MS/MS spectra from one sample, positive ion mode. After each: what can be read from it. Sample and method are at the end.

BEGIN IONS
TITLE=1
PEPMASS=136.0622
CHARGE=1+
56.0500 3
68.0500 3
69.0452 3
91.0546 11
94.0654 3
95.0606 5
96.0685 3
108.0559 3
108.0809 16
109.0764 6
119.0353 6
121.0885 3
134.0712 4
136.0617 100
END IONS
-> Tentative composition C5H6N5+. It comes off at 210 s.

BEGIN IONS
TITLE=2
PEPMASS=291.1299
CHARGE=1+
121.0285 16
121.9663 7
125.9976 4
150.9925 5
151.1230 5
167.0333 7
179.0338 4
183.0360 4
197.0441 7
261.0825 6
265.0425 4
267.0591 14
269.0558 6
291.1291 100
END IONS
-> Reads as calcium adduct ion (CaC10H25N3O2S+). It comes off at 201 s.

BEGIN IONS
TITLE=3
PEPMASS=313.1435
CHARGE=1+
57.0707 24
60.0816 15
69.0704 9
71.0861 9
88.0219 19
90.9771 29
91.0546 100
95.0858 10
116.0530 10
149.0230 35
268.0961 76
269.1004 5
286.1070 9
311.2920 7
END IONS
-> Tentative composition C19H21O4+. The call may need more than this one scan. It comes off at 205 s.
Assigned peaks: 149.0230 = C8H5O3+; 95.0858 = C7H11+; 91.0546 = C7H7+; 71.0861 = C5H11+; 69.0704 = C5H9+; 57.0707 = C4H9+
Structure candidates for C19H20O4 [M+H]+, most likely first: Benzyl butyl phthalate, CCCCOC(=O)c1ccccc1C(=O)OCc1ccccc1: 0.19; not listed: 0.81

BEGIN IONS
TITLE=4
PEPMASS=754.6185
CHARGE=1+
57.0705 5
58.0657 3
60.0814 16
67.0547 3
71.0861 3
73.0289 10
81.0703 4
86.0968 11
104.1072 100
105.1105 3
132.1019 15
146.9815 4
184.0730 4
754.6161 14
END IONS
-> Tentative composition C44H84NO8+. It comes off at 204 s.
Assigned peaks: 754.6161 = C44H84NO8+ (precursor); 132.1019 = C6H14NO2+; 104.1072 = C5H14NO+; 86.0968 = C5H12N+; 73.0289 = C3H5O2+; 60.0814 = C3H10N+; 57.0705 = C4H9+

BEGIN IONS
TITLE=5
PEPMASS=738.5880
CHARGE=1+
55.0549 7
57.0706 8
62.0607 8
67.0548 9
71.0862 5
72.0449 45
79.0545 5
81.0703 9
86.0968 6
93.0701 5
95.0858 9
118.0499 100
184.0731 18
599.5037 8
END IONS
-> Fragments with one fitting formula: 118.0499 C4H8NO3+, 95.0858 C7H11+, 93.0701 C7H9+, 86.0968 C5H12N+, 81.0703 C6H9+, 79.0545 C6H7+, 72.0449 C3H6NO+, 71.0862 C5H11+, 67.0548 C5H7+, 62.0607 C2H8NO+, 57.0706 C4H9+, 55.0549 C4H7+. It comes off at 216 s.

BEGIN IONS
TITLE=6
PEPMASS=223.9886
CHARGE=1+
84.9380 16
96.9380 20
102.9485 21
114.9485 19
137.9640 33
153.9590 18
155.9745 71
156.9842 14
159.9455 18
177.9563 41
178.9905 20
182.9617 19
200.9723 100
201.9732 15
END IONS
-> Likely inorganic or metal-containing ion. It comes off at 199 s.

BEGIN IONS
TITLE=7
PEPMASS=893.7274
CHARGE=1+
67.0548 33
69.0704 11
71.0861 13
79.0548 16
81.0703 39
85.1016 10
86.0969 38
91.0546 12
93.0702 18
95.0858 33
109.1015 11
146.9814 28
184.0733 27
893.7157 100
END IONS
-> Fragments with one fitting formula: 109.1015 C8H13+, 95.0858 C7H11+, 93.0702 C7H9+, 91.0546 C7H7+, 86.0969 C5H12N+, 85.1016 C6H13+, 81.0703 C6H9+, 79.0548 C6H7+, 71.0861 C5H11+, 69.0704 C5H9+, 67.0548 C5H7+. It comes off at 211 s.

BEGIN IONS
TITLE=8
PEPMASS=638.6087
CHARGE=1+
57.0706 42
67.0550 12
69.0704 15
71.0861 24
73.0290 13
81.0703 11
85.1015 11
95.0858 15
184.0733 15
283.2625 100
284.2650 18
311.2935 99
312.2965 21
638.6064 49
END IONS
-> The ion is C40H80NO4+. It comes off at 212 s.

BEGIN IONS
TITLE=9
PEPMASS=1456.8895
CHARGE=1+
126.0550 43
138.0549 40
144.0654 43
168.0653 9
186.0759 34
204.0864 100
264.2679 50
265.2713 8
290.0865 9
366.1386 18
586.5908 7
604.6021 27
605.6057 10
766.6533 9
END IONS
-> Tentatively CCCCCCCCCCCCCC=CC(O)C(COC1OC(CO)C(OC2OC(CO)C(OC3OC(CO)C(O)C(O)C3NC(C)=O)C(OC3(C(=O)O)CC(O)C(NC(=O)CO)C(C(O)C(O)CO)O3)C2O)C(O)C1O)NC(=O)CCCCCCCCCCCCCCCCCCCCC or a related isomer (C71H129N3O27, [M+H]+). It comes off at 214 s.
Assigned peaks: 290.0865 = C11H16NO8+; 204.0864 = C8H14NO5+; 186.0759 = C8H12NO4+; 168.0653 = C8H10NO3+; 144.0654 = C6H10NO3+; 138.0549 = C7H8NO2+; 126.0550 = C6H8NO2+
Structure candidates for C71H129N3O27 [M+H]+, most likely first: CCCCCCCCCCCCCC=CC(O)C(COC1OC(CO)C(OC2OC(CO)C(OC3OC(CO)C(O)C(O)C3NC(C)=O)C(OC3(C(=O)O)CC(O)C(NC(=O)CO)C(C(O)C(O)CO)O3)C2O)C(O)C1O)NC(=O)CCCCCCCCCCCCCCCCCCCCC: 0.44; not listed: 0.56

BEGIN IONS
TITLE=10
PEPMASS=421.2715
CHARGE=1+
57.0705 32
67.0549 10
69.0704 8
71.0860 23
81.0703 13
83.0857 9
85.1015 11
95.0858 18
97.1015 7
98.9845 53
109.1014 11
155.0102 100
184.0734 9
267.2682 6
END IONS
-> Tentative composition C21H42O6P+. Class: Glycerophospholipids. It comes off at 207 s.
Assigned peaks: 267.2682 = C18H35O+; 155.0102 = C3H8O5P+; 109.1014 = C8H13+; 98.9845 = H4O4P+; 97.1015 = C7H13+; 95.0858 = C7H11+; 85.1015 = C6H13+; 83.0857 = C6H11+; 81.0703 = C6H9+; 71.0860 = C5H11+; 69.0704 = C5H9+; 67.0549 = C5H7+; 57.0705 = C4H9+
Structure candidates for C21H41O6P [M+H]+, most likely first: CPA(18:0/0:0), CCCCCCCCCCCCCCCCCC(=O)OCC1COP(=O)(O)O1: 0.41; not listed: 0.59

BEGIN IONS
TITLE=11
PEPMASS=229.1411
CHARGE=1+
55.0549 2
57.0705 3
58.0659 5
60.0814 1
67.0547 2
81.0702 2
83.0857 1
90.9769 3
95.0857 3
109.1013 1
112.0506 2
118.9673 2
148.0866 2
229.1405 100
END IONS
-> Ion C10H22NaO4+, likely [M+Na]+ of C10H22O4; structure open. Class: Organooxygen compounds. This ion alone may not settle the call. It comes off at 207 s.
Assigned peaks: 229.1405 = C10H22NaO4+ (precursor); 109.1013 = C8H13+; 95.0857 = C7H11+; 83.0857 = C6H11+; 81.0702 = C6H9+; 67.0547 = C5H7+; 57.0705 = C4H9+; 55.0549 = C4H7+

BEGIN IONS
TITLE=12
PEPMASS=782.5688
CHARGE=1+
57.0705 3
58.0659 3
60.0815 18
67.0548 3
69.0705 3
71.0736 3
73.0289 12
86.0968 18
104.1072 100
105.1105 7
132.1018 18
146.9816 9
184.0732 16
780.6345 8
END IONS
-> Tentative composition C42H82NNaO8P+. A better scan would help confirm this. It comes off at 206 s.
Assigned peaks: 146.9816 = C2H5NaO4P+; 132.1018 = C6H14NO2+; 104.1072 = C5H14NO+; 86.0968 = C5H12N+; 73.0289 = C3H5O2+; 60.0815 = C3H10N+

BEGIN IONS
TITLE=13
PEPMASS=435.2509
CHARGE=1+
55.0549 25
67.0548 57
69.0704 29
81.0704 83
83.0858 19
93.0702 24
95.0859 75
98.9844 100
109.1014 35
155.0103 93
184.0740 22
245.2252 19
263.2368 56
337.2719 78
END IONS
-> A weak lead: LPA 18:2, C21H39O7P, [M+H]+. It comes off at 203 s.
Assigned peaks: 263.2368 = C18H31O+; 184.0740 = C9H12O4+•; 155.0103 = C3H8O5P+; 109.1014 = C8H13+; 98.9844 = H4O4P+; 95.0859 = C7H11+; 93.0702 = C7H9+; 83.0858 = C6H11+; 81.0704 = C6H9+; 69.0704 = C5H9+; 67.0548 = C5H7+; 55.0549 = C4H7+

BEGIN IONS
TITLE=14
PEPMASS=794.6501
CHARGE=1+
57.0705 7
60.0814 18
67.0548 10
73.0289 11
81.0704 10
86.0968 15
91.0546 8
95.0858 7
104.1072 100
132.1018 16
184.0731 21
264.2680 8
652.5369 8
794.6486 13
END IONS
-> Fragments with one fitting formula: 104.1072 C5H14NO+, 95.0858 C7H11+, 91.0546 C7H7+, 86.0968 C5H12N+, 81.0704 C6H9+, 73.0289 C3H5O2+, 67.0548 C5H7+, 60.0814 C3H10N+, 57.0705 C4H9+. It comes off at 207 s.

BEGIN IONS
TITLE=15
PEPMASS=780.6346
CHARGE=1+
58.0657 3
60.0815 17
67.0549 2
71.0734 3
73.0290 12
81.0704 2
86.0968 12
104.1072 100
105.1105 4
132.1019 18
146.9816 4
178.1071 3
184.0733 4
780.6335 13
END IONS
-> Ion C46H86NO8+, likely [M]+ of C46H86NO8; structure open. It comes off at 208 s.
Assigned peaks: 780.6335 = C46H86NO8+ (precursor); 132.1019 = C6H14NO2+; 104.1072 = C5H14NO+; 86.0968 = C5H12N+; 73.0290 = C3H5O2+; 60.0815 = C3H10N+

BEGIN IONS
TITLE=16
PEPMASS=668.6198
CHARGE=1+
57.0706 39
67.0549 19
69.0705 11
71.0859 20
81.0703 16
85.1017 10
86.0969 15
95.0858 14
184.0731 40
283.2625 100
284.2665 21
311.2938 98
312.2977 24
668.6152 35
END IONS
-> Fragments with one fitting formula: 95.0858 C7H11+, 86.0969 C5H12N+, 85.1017 C6H13+, 81.0703 C6H9+, 71.0859 C5H11+, 69.0705 C5H9+, 67.0549 C5H7+, 57.0706 C4H9+. It comes off at 204 s.

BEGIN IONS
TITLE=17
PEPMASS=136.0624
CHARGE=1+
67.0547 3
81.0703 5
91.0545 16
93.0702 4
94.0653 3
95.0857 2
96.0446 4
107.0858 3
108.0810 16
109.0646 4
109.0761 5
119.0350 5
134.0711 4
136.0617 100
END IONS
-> The ion is C5H6N5+. It comes off at 198 s.

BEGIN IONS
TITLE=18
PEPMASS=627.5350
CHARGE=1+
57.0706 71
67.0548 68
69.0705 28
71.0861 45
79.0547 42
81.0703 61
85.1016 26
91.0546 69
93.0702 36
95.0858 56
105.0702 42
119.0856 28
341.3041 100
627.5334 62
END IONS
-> Tentative composition C41H71O4+. It comes off at 197 s.
Assigned peaks: 627.5334 = C41H71O4+ (precursor); 119.0856 = C9H11+; 105.0702 = C8H9+; 95.0858 = C7H11+; 93.0702 = C7H9+; 91.0546 = C7H7+; 85.1016 = C6H13+; 81.0703 = C6H9+; 79.0547 = C6H7+; 71.0861 = C5H11+; 69.0705 = C5H9+; 67.0548 = C5H7+; 57.0706 = C4H9+

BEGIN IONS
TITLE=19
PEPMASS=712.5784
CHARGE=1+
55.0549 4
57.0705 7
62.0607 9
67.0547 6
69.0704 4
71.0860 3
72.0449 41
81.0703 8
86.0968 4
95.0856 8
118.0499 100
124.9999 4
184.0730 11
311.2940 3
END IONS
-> Fragments with one fitting formula: 118.0499 C4H8NO3+, 95.0856 C7H11+, 81.0703 C6H9+, 72.0449 C3H6NO+, 67.0547 C5H7+, 62.0607 C2H8NO+, 57.0705 C4H9+. It comes off at 210 s.

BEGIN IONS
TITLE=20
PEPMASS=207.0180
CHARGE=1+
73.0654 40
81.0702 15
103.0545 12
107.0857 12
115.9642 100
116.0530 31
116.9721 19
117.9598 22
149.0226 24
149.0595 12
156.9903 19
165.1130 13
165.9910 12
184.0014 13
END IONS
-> Unknown. It comes off at 204 s.

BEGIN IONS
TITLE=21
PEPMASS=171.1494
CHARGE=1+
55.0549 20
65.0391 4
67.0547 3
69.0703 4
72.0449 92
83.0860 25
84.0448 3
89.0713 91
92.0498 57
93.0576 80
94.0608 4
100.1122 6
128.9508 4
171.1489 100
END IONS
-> Ion C9H19N2O+, likely [M+H]+ of C9H18N2O; structure open. It comes off at 207 s.
Assigned peaks: 171.1489 = C9H19N2O+ (precursor); 100.1122 = C6H14N+; 93.0576 = C6H7N+•; 92.0498 = C6H6N+; 89.0713 = C3H9N2O+; 83.0860 = C6H11+; 72.0449 = C3H6NO+; 69.0703 = C5H9+; 55.0549 = C4H7+
Structure candidates for C9H18N2O [M+H]+, most likely first: 3-Cyclohexyl-1,1-dimethylurea, CN(C)C(=O)NC1CCCCC1: 0.32; not listed: 0.68

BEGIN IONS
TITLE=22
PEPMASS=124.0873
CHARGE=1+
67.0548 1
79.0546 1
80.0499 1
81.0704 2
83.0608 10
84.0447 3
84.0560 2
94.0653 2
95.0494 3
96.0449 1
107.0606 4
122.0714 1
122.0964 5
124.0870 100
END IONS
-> The ion is C6H10N3+. It comes off at 199 s.

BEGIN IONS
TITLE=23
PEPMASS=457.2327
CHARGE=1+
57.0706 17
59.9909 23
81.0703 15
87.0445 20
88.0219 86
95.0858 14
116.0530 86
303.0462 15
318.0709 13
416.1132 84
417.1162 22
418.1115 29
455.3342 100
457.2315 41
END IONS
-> The ion is C21H39NaO7P+. This ion alone may not settle the call. Some main peaks are unassigned, so the spectrum may be mixed. It comes off at 200 s.

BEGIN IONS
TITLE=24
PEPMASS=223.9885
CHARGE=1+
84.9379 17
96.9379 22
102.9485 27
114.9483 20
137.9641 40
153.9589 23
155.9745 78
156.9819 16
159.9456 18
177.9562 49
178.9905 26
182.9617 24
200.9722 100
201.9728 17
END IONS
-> Likely inorganic or metal-containing ion. It comes off at 211 s.

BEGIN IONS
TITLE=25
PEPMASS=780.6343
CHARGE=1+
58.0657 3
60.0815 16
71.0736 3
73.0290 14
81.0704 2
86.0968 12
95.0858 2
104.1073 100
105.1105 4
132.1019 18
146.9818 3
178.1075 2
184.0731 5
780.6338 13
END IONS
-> Ion C46H86NO8+, likely [M]+ of C46H86NO8; structure open. It comes off at 197 s.
Assigned peaks: 780.6338 = C46H86NO8+ (precursor); 132.1019 = C6H14NO2+; 104.1073 = C5H14NO+; 86.0968 = C5H12N+; 73.0290 = C3H5O2+; 60.0815 = C3H10N+

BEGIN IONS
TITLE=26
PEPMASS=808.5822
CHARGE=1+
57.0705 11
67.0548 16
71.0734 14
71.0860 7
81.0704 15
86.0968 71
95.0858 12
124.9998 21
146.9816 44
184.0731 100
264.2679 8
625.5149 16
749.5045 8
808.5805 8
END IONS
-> Tentative composition C44H84NNaO8P+. Class: Glycerophospholipids. It comes off at 216 s.
Assigned peaks: 808.5805 = C44H84NNaO8P+ (precursor); 146.9816 = C2H5NaO4P+; 95.0858 = C7H11+; 86.0968 = C5H12N+; 81.0704 = C6H9+; 71.0860 = C5H11+; 67.0548 = C5H7+; 57.0705 = C4H9+

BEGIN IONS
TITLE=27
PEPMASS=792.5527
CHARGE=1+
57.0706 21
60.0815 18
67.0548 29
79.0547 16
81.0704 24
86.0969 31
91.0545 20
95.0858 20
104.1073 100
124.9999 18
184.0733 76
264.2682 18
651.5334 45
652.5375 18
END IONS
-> Tentative composition C45H79NO8P+. It comes off at 208 s.
Assigned peaks: 264.2682 = C18H34N+; 184.0733 = C5H15NO4P+; 124.9999 = C2H6O4P+; 104.1073 = C5H14NO+; 95.0858 = C7H11+; 91.0545 = C7H7+; 86.0969 = C5H12N+; 81.0704 = C6H9+; 79.0547 = C6H7+; 67.0548 = C5H7+; 60.0815 = C3H10N+; 57.0706 = C4H9+

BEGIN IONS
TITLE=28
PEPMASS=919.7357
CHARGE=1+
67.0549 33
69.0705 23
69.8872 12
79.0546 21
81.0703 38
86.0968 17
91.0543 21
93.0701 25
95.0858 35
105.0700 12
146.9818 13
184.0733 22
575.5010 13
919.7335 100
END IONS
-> Fragments with one fitting formula: 105.0700 C8H9+, 95.0858 C7H11+, 93.0701 C7H9+, 91.0543 C7H7+, 86.0968 C5H12N+, 81.0703 C6H9+, 79.0546 C6H7+, 69.0705 C5H9+, 67.0549 C5H7+. It comes off at 215 s.

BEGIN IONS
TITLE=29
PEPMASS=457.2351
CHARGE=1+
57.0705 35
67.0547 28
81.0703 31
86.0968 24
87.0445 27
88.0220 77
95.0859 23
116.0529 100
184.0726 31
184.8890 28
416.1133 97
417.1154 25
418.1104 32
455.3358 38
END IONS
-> Fragments with one fitting formula: 95.0859 C7H11+, 87.0445 C4H7O2+, 86.0968 C5H12N+, 81.0703 C6H9+, 67.0547 C5H7+, 57.0705 C4H9+. It comes off at 211 s.

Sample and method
Mass spectrometer: Q Exactive Plus
Study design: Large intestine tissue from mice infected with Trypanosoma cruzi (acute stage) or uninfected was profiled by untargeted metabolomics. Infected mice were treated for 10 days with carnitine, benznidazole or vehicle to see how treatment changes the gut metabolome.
Run type: blank
Method: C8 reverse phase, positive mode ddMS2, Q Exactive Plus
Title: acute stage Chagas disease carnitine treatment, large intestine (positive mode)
